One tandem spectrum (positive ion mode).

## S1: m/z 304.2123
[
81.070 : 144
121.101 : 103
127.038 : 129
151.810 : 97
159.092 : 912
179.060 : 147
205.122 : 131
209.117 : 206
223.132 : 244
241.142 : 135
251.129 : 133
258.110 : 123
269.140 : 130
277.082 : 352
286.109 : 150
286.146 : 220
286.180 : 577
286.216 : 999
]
Small ions: 159.092 C10H11N2+, 81.070 C6H9+. tR 163 s.

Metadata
Organisms in the study include: Pseudomonas, Bacillus, Melon
Instrument: Q Exactive
This injection: material: soil; treatment: uninoculated control
Project: bacterized plants
Keywords: Bacterized plants
MassIVE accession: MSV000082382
